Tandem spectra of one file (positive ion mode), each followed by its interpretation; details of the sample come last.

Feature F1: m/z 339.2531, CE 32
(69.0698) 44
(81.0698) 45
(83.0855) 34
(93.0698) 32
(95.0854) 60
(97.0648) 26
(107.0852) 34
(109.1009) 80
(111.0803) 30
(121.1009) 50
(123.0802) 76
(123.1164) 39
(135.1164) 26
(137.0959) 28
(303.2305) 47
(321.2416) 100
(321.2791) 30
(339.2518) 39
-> Likely formula C20H34O4 ([M+H]+, ion C20H35O4+). Confidence 0.81. The spectrum may be mixed. Retention time: 3.1 min.
Peak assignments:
339.2518 = C20H35O4+ (precursor)
321.2416 = C20H33O3+ loss of H2O
303.2305 = C20H31O2+ loss of 2 H2O
137.0959 = C9H13O+
135.1164 = C10H15+
111.0803 = C7H11O+
109.1009 = C8H13+
107.0852 = C8H11+
97.0648 = C6H9O+
95.0854 = C7H11+
93.0698 = C7H9+
83.0855 = C6H11+
81.0698 = C6H9+
69.0698 = C5H9+

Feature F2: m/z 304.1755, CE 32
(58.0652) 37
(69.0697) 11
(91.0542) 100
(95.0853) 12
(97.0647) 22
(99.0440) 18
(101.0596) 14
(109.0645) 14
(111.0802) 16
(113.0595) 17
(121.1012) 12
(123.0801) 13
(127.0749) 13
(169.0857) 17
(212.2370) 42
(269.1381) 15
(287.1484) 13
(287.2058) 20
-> Ion formula probably C14H26NO6+. Confidence 0.70. The spectrum may be mixed. Retention time: 3.1 min.
Peak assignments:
287.1484 = C14H23O6+ loss of NH3
269.1381 = C14H21O5+ loss of H2O + NH3
169.0857 = C9H13O3+ loss of C5H13NO3
127.0749 = C7H11O2+ loss of C7H15NO4
113.0595 = C6H9O2+ loss of C8H17NO4
111.0802 = C7H11O+ loss of C7H15NO5
109.0645 = C7H9O+ loss of C7H17NO5
101.0596 = C5H9O2+
99.0440 = C5H7O2+
97.0647 = C6H9O+
95.0853 = C7H11+
91.0542 = C7H7+
69.0697 = C5H9+

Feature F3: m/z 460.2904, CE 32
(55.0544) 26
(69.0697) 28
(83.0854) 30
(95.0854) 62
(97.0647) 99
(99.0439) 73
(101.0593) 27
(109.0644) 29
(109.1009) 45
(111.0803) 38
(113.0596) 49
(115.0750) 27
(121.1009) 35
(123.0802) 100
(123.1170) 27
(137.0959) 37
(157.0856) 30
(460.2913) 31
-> Likely formula C23H38O8 ([M+NH4]+, ion C23H42NO8+). Confidence 0.80. Retention time: 3.1 min.
Peak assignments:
460.2913 = C23H42NO8+ (precursor)
157.0856 = C8H13O3+
137.0959 = C9H13O+
115.0750 = C6H11O2+
113.0596 = C6H9O2+
111.0803 = C7H11O+
109.1009 = C8H13+
109.0644 = C7H9O+
101.0593 = C5H9O2+
99.0439 = C5H7O2+
97.0647 = C6H9O+
95.0854 = C7H11+
83.0854 = C6H11+
69.0697 = C5H9+
55.0544 = C4H7+

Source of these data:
Organism or sample type: Mus musculus
Mass spectrometer: Thermo Q Exactive HF hybrid Orbitrap
This injection: material: liver; medium: standard chow diet
Title: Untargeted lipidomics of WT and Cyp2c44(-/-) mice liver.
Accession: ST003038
